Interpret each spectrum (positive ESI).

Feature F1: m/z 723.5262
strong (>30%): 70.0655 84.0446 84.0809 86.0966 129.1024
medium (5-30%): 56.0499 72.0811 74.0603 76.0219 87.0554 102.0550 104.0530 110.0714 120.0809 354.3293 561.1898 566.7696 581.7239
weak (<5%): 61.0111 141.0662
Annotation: By mass alone: 129.1024 C6H13N2O+, 120.0809 C8H10N+, 110.0714 C5H8N3+, 102.0550 C4H8NO2+, 87.0554 C3H7N2O+, 86.0966 C5H12N+, 84.0809 C5H10N+, 84.0446 C4H6NO+, 74.0603 C3H8NO+, 72.0811 C4H10N+, 70.0655 C4H8N+, 56.0499 C3H6N+. Candidate ion formulas, none certain: C39H71N4O8+, score 0.18. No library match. Observed at 4.1 min.

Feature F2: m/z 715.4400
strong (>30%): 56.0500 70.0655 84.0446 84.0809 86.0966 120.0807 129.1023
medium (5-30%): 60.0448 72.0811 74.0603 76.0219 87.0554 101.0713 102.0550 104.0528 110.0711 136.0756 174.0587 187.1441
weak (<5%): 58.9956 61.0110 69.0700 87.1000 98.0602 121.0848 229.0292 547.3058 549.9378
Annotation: By mass alone: 129.1023 C6H13N2O+, 120.0807 C8H10N+, 110.0711 C5H8N3+, 102.0550 C4H8NO2+, 101.0713 C4H9N2O+, 87.0554 C3H7N2O+, 86.0966 C5H12N+, 84.0809 C5H10N+, 84.0446 C4H6NO+, 74.0603 C3H8NO+, 72.0811 C4H10N+, 70.0655 C4H8N+, 60.0448 C2H6NO+, 56.0500 C3H6N+. No formula scored well. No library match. Observed at 5.0 min.

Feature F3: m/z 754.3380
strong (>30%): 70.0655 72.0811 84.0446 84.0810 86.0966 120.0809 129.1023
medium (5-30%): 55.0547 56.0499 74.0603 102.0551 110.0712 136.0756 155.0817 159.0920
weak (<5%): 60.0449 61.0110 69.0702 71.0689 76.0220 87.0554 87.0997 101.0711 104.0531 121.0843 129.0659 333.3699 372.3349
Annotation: By mass alone: 159.0920 C10H11N2+, 155.0817 C7H11N2O2+, 129.1023 C6H13N2O+, 120.0809 C8H10N+, 110.0712 C5H8N3+, 102.0551 C4H8NO2+, 86.0966 C5H12N+, 84.0810 C5H10N+, 84.0446 C4H6NO+, 74.0603 C3H8NO+, 72.0811 C4H10N+, 70.0655 C4H8N+, 56.0499 C3H6N+, 55.0547 C4H7+. Candidate ion formulas, none certain: C35H52N3O15+, score 0.14. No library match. Observed at 4.9 min.

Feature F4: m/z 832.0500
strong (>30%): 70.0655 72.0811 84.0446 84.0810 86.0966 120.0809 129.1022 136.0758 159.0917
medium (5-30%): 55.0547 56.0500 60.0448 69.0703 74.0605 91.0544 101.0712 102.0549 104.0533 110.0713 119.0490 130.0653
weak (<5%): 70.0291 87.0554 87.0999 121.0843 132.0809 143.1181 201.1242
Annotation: By mass alone: 159.0917 C10H11N2+, 136.0758 C8H10NO+, 130.0653 C9H8N+, 120.0809 C8H10N+, 110.0713 C5H8N3+, 102.0549 C4H8NO2+, 101.0712 C4H9N2O+, 91.0544 C7H7+, 86.0966 C5H12N+, 84.0810 C5H10N+, 84.0446 C4H6NO+, 74.0605 C3H8NO+, 72.0811 C4H10N+, 70.0655 C4H8N+, 69.0703 C5H9+, 60.0448 C2H6NO+, 56.0500 C3H6N+, 55.0547 C4H7+. No formula scored well. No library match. Observed at 4.7 min.

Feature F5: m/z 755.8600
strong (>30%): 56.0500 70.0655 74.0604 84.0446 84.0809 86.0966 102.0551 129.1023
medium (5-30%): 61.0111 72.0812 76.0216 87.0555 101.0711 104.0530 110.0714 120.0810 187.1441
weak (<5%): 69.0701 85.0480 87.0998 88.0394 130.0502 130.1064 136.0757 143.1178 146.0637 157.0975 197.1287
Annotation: By mass alone: 129.1023 C6H13N2O+, 120.0810 C8H10N+, 110.0714 C5H8N3+, 102.0551 C4H8NO2+, 101.0711 C4H9N2O+, 87.0555 C3H7N2O+, 86.0966 C5H12N+, 84.0809 C5H10N+, 84.0446 C4H6NO+, 74.0604 C3H8NO+, 72.0812 C4H10N+, 70.0655 C4H8N+, 56.0500 C3H6N+. No formula scored well. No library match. Observed at 4.1 min.

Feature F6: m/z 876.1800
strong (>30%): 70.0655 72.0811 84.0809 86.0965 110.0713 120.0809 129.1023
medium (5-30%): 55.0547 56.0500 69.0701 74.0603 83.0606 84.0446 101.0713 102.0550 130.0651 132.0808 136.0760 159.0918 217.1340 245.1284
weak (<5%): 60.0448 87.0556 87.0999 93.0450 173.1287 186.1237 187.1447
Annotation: By mass alone: 159.0918 C10H11N2+, 136.0760 C8H10NO+, 132.0808 C9H10N+, 130.0651 C9H8N+, 129.1023 C6H13N2O+, 120.0809 C8H10N+, 110.0713 C5H8N3+, 102.0550 C4H8NO2+, 101.0713 C4H9N2O+, 86.0965 C5H12N+, 84.0809 C5H10N+, 84.0446 C4H6NO+, 83.0606 C4H7N2+, 74.0603 C3H8NO+, 72.0811 C4H10N+, 70.0655 C4H8N+, 69.0701 C5H9+, 56.0500 C3H6N+, 55.0547 C4H7+. No formula scored well. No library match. Observed at 4.4 min.

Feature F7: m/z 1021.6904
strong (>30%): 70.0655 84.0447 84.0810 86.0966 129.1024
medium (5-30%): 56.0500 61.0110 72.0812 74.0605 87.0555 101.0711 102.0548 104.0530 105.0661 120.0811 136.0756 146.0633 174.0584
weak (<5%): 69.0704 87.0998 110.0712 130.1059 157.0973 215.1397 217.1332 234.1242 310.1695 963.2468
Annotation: By mass alone: 129.1024 C6H13N2O+, 120.0811 C8H10N+, 105.0661 C3H9N2O2+, 102.0548 C4H8NO2+, 101.0711 C4H9N2O+, 87.0555 C3H7N2O+, 86.0966 C5H12N+, 84.0810 C5H10N+, 84.0447 C4H6NO+, 74.0605 C3H8NO+, 72.0812 C4H10N+, 70.0655 C4H8N+, 56.0500 C3H6N+. No formula scored well. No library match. Observed at 12.0 min.

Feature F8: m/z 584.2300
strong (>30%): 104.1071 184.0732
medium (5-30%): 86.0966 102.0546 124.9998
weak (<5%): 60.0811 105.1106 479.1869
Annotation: By mass alone: 104.1071 C5H14NO+, 102.0546 C4H8NO2+, 86.0966 C5H12N+. Candidate ion formulas, none certain: C25H39NNaO13+, score 0.09. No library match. Observed at 6.0 min.

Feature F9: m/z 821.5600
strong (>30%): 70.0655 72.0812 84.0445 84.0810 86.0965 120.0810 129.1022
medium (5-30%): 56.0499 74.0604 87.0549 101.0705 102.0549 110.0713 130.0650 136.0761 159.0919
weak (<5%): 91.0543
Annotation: By mass alone: 159.0919 C10H11N2+, 136.0761 C8H10NO+, 130.0650 C9H8N+, 120.0810 C8H10N+, 110.0713 C5H8N3+, 102.0549 C4H8NO2+, 101.0705 C4H9N2O+, 87.0549 C3H7N2O+, 86.0965 C5H12N+, 84.0810 C5H10N+, 84.0445 C4H6NO+, 74.0604 C3H8NO+, 72.0812 C4H10N+, 70.0655 C4H8N+, 56.0499 C3H6N+. No formula scored well. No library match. Observed at 4.9 min.

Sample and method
Sample origin: Mus musculus
MS platform: Q Exactive
Preparation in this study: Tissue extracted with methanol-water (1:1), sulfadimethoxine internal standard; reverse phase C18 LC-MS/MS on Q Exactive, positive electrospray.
This injection: material: liver; method: reverse phase C18, positive ESI, Q Exactive; extract: methanol-water (1:1)
Dataset: ABX 3D Mouse Plates 1-16
Keywords: 3DMouse
MassIVE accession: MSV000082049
